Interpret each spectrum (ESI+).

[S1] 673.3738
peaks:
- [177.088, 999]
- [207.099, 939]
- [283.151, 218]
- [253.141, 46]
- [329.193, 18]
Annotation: Ranked ion formulas (unconfirmed): C32H58NaO13+ (score 0.22, explains 100%). RT = 7.9 min

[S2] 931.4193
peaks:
- [121.065, 999, "C8H9O+"]
- [173.096, 771, "C12H13O+"]
- [246.124, 718, "C13H16N3O2+"]
- [256.108, 664, "C14H14N3O2+"]
- [210.087, 625, "C9H12N3O3+"]
- [243.077, 517, "C13H11N2O3+"]
- [147.081, 424, "C10H11O+"]
- [282.087, 423, "C15H12N3O3+"]
- [274.118, 414, "C14H16N3O3+"]
- [175.087, 361, "C10H11N2O+"]
- [139.050, 341, "C6H7N2O2+"]
- [86.024, 228, "C3H4NO2+"]
- [242.093, 220, "C13H12N3O2+"]
- [130.065, 218, "C9H8N+"]
- [309.148, 218, "C20H21O3+"]
- [185.071, 217, "C11H9N2O+"]
- [225.066, 209, "C13H9N2O2+"]
- [158.060, 183, "C10H8NO+"]
- [221.056, 164]
- [99.055, 143, "C4H7N2O+"]
- [232.108, 118, "C12H14N3O2+"]
- [240.077, 82, "C13H10N3O2+"]
Annotation: Ion formula probably C46H59N8O13+. (p = 0.59). RT = 6.3 min

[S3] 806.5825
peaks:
- [59.050, 999, "C3H7O+"]
- [89.060, 622, "C4H9O2+"]
- [103.075, 433, "C5H11O2+"]
- [101.096, 275, "C6H13O+"]
- [159.138, 257, "C9H19O2+"]
- [133.086, 185, "C6H13O3+"]
- [87.080, 103, "C5H11O+"]
- [177.088, 102]
- [57.070, 97, "C4H9+"]
- [115.112, 97, "C7H15O+"]
- [447.347, 90]
- [131.107, 82, "C7H15O2+"]
- [145.122, 52, "C8H17O2+"]
- [207.099, 42]
- [73.029, 40, "C3H5O2+"]
- [83.086, 39]
- [69.070, 37]
- [101.060, 33]
- [362.748, 30]
- [367.138, 29]
- [620.445, 28]
- [761.727, 28]
Annotation: Likely formula C39H80O15 ([M+NH4]+, ion C39H84NO15+). Likely class: Organooxygen compounds. (p = 0.76). RT = 8.6 min

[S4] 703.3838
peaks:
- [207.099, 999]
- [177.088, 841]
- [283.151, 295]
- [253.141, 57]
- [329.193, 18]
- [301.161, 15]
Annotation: Ranked ion formulas (unconfirmed): C40H56NaO9+ (score 0.12, explains 100%). RT = 8.1 min

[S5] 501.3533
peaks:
- [383.290, 999, "C21H39N2O4+"]
- [397.270, 207, "C21H37N2O5+"]
- [225.160, 206, "C12H21N2O2+"]
- [227.175, 81, "C12H23N2O2+"]
- [177.088, 77]
- [195.149, 40, "C11H19N2O+"]
- [297.216, 22]
- [163.073, 21]
- [211.180, 19]
- [91.928, 18]
- [327.228, 17]
- [279.206, 15]
- [373.135, 12]
- [214.144, 11]
- [249.104, 11]
- [195.099, 11]
- [343.657, 11]
- [216.159, 10]
- [466.237, 10]
- [417.173, 10]
Annotation: Ion formula probably C26H49N2O7+. (p = 0.51). RT = 8.7 min

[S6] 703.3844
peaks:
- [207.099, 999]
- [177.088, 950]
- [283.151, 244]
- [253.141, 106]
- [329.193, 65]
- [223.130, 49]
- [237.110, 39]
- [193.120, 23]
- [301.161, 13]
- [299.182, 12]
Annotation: Ranked ion formulas (unconfirmed): C33H60NaO14+ (score 0.23, explains 100%). RT = 7.4 min

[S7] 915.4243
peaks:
- [99.055, 999, "C4H7N2O+"]
- [121.065, 816, "C8H9O+"]
- [187.087, 659, "C11H11N2O+"]
- [210.088, 642, "C9H12N3O3+"]
- [173.096, 533, "C12H13O+"]
- [258.124, 494, "C14H16N3O2+"]
- [139.050, 403, "C6H7N2O2+"]
- [130.065, 389, "C9H8N+"]
- [147.081, 360, "C10H11O+"]
- [159.092, 212, "C10H11N2+"]
- [291.138, 204]
- [309.148, 201, "C20H21O3+"]
- [142.050, 175, "C6H8NO3+"]
- [207.099, 172]
- [141.066, 166, "C6H9N2O2+"]
- [84.045, 158, "C4H6NO+"]
- [315.145, 157]
- [230.129, 156, "C13H16N3O+"]
- [170.060, 148, "C11H8NO+"]
- [198.088, 134, "C8H12N3O3+"]
- [159.077, 133, "C6H11N2O3+"]
- [281.153, 126, "C19H21O2+"]
Annotation: Likely formula C46H58N8O12 ([M+H]+, ion C46H59N8O12+). (p = 0.73). RT = 7.1 min

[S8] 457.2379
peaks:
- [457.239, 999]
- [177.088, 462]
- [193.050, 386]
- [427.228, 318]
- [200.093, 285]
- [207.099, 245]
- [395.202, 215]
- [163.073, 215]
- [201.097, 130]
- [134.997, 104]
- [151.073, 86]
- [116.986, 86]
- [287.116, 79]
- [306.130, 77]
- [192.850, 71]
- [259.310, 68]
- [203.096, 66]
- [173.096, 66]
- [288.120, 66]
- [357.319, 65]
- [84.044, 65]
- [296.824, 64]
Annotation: Mass differences fit CH2O to 427.228. Low-mass fragments fit 84.044 C4H6NO+. RT = 6.4 min

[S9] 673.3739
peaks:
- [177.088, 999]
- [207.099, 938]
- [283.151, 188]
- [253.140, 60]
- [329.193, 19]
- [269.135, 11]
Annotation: Ranked ion formulas (unconfirmed): C32H58NaO13+ (score 0.21, explains 100%). RT = 8.6 min

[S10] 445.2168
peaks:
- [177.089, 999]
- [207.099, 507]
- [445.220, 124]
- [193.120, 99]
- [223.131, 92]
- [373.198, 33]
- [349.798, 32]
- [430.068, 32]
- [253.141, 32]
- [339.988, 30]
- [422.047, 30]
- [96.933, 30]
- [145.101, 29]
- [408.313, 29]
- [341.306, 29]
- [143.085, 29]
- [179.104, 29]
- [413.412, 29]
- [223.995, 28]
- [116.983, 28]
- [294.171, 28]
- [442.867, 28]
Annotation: No confident match or formula. RT = 8.0 min

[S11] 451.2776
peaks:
- [451.277, 999, "C22H40N2NaO6+ precursor"]
- [347.193, 163, "C17H28N2NaO4+"]
- [241.154, 101, "C12H21N2O3+"]
- [264.192, 86, "C14H27NNaO2+"]
- [178.120, 74, "C9H17NNaO+"]
- [84.081, 74, "C5H10N+"]
- [112.075, 73, "C6H10NO+"]
- [259.164, 48, "C12H23N2O4+"]
- [163.072, 46]
- [407.287, 36, "C21H40N2NaO4+"]
- [166.084, 21, "C7H13NNaO2+"]
- [349.209, 20, "C17H30N2NaO4+"]
- [365.204, 18, "C17H30N2NaO5+"]
- [177.088, 16]
- [118.093, 12]
- [170.869, 11]
- [109.101, 11, "C8H13+"]
- [373.228, 11]
- [375.212, 11]
- [367.147, 11]
- [445.749, 11]
- [406.822, 11]
Annotation: Likely formula C22H40N2O6 ([M+Na]+, ion C22H40N2NaO6+). Another ion of the same compound would help confirm this. (p = 0.75). RT = 8.3 min

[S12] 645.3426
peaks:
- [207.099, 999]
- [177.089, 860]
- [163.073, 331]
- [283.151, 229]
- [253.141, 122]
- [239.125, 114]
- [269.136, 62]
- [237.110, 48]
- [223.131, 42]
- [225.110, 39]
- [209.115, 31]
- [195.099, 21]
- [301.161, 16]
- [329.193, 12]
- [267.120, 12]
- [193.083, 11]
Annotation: Ranked ion formulas (unconfirmed): C30H54NaO13+ (score 0.21, explains 100%). RT = 6.4 min

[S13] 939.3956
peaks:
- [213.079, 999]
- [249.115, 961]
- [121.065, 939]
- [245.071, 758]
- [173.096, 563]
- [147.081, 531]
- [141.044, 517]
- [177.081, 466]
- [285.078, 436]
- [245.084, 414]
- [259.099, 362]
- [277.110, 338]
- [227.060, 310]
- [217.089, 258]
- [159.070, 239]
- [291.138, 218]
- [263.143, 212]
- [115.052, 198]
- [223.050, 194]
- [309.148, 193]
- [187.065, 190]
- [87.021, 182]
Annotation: Low-mass fragments fit 141.044 C9H5N2+, 121.065 C8H9O+. RT = 6.4 min

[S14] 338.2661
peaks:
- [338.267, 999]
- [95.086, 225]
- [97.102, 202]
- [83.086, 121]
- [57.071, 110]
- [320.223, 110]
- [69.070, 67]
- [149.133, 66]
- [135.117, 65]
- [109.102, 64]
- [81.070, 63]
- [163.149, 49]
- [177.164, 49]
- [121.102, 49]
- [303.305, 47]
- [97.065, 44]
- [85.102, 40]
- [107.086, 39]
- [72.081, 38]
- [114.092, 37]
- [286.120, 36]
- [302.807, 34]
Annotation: Low-mass fragments fit 135.117 C10H15+, 121.102 C9H13+, 114.092 C6H12NO+, 109.102 C8H13+, 107.086 C8H11+, 97.102 C7H13+, 97.065 C6H9O+, 95.086 C7H11+, 85.102 C6H13+, 83.086 C6H11+, 81.070 C6H9+, 72.081 C4H10N+, 69.070 C5H9+, 57.071 C4H9+. RT = 8.0 min

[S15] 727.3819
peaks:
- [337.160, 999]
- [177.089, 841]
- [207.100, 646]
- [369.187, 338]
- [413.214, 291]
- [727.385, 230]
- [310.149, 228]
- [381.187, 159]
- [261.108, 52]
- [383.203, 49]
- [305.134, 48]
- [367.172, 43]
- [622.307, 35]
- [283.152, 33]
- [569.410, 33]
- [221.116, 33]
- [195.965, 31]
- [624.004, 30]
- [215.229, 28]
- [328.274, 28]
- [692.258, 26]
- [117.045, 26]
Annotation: Ion formula probably C27H52N12NaO10+. (p = 0.52). RT = 8.0 min.
Possible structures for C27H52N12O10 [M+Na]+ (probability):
COCN(COC)c1nc(N(COC)COC)nc(N(COC)CN(COC)c2nc(N(COC)COC)nc(N(COC)COC)n2)n1: 46%
something else: 54%

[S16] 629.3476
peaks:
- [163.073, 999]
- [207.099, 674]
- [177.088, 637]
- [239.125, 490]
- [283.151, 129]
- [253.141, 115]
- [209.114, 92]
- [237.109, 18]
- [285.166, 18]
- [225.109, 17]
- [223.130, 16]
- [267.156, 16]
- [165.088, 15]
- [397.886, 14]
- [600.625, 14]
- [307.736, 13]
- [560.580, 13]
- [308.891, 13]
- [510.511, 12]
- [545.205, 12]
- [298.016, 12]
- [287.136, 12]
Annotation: Ranked ion formulas (unconfirmed): C30H54NaO12+ (score 0.09, explains 86%). RT = 7.1 min

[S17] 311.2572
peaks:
- [311.257, 999, "C19H35O3+ precursor"]
- [69.070, 768, "C5H9+"]
- [83.086, 726, "C6H11+"]
- [81.070, 655, "C6H9+"]
- [95.085, 621, "C7H11+"]
- [97.101, 508, "C7H13+"]
- [121.101, 477, "C9H13+"]
- [135.117, 370, "C10H15+"]
- [67.054, 369, "C5H7+"]
- [57.034, 364, "C3H5O+"]
- [55.055, 286, "C4H7+"]
- [93.070, 284, "C7H9+"]
- [57.070, 275, "C4H9+"]
- [107.085, 226, "C8H11+"]
- [109.101, 203, "C8H13+"]
- [149.132, 165, "C11H17+"]
- [123.117, 143, "C9H15+"]
- [71.086, 138, "C5H11+"]
- [111.117, 136, "C8H15+"]
- [79.054, 120, "C6H7+"]
- [97.065, 106, "C6H9O+"]
- [85.101, 95, "C6H13+"]
Annotation: A weak lead: MG 16:1, C19H36O4, [M+H-H2O]+. (p = 0.53). RT = 8.6 min

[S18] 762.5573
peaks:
- [59.050, 999, "C3H7O+"]
- [89.060, 751, "C4H9O2+"]
- [177.088, 631]
- [163.073, 507]
- [207.099, 376]
- [103.075, 330, "C5H11O2+"]
- [101.096, 273, "C6H13O+"]
- [159.138, 237, "C9H19O2+"]
- [133.086, 174, "C6H13O3+"]
- [57.070, 165, "C4H9+"]
- [178.092, 164]
- [87.080, 160, "C5H11O+"]
- [164.076, 158]
- [115.112, 115, "C7H15O+"]
- [131.107, 109, "C7H15O2+"]
- [145.122, 106, "C8H17O2+"]
- [147.101, 102, "C7H15O3+"]
- [223.094, 101]
- [55.055, 93, "C4H7+"]
- [83.086, 83, "C6H11+"]
- [87.044, 79, "C4H7O2+"]
- [208.102, 77]
Annotation: Ion formula probably C37H80NO14+. Likely class: Organooxygen compounds. This scan alone may not settle the call. (p = 0.80). RT = 8.6 min

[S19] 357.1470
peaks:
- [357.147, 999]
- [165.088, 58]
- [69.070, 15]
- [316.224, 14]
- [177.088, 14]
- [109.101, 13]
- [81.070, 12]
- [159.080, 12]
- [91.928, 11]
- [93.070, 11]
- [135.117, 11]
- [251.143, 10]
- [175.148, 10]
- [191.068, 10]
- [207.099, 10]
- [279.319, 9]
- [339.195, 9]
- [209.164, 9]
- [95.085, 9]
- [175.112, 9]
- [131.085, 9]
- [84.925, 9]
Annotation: Low-mass fragments fit 135.117 C10H15+, 131.085 C10H11+, 109.101 C8H13+, 95.085 C7H11+, 93.070 C7H9+, 81.070 C6H9+, 69.070 C5H9+. RT = 8.9 min

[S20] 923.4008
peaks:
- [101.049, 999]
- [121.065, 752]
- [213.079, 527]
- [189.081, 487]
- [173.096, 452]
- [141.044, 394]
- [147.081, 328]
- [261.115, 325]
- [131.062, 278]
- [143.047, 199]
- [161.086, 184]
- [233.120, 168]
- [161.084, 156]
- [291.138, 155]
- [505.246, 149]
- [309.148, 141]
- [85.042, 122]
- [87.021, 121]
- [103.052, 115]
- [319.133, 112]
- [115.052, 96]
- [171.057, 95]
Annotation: Low-mass fragments fit 141.044 C9H5N2+, 121.065 C8H9O+. RT = 6.8 min

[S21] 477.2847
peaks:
- [209.118, 999, "C12H17O3+ (piece *C(C)(C)c1ccc(OCC(O)CO)cc1)"]
- [135.081, 780, "C9H11O+"]
- [173.097, 155, "C12H13O+"]
- [235.134, 31]
- [191.107, 29]
- [101.060, 28]
- [107.049, 28]
- [119.071, 26]
- [57.071, 11]
Annotation: Likely CCCCOCCOCC(O)COc1ccc(C(C)(C)c2ccc(OCC(O)CO)cc2)cc1 (C27H40O7, [M+H]+). Likely class: Benzene and substituted derivatives. (p = 0.73). RT = 8.0 min.
Possible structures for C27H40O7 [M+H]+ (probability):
CCCCOCCOCC(O)COc1ccc(C(C)(C)c2ccc(OCC(O)CO)cc2)cc1: 73%
something else: 27%

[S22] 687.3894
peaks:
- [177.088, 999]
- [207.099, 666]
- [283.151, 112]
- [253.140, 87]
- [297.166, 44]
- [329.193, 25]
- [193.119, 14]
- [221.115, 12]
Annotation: Ranked ion formulas (unconfirmed): C33H60NaO13+ (score 0.22, explains 100%). RT = 8.6 min

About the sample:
Sample origin: Methylobacter tundripaludum
MS platform: Q-Exactive
Preparation in this study: Q-Exactive LC-MS/MS with collision energy 15 or stepped; HPLC fractions of extract re-analysed.
Sample metadata: genotype: knockout
Title: Methylobacter Natural Product Discovery
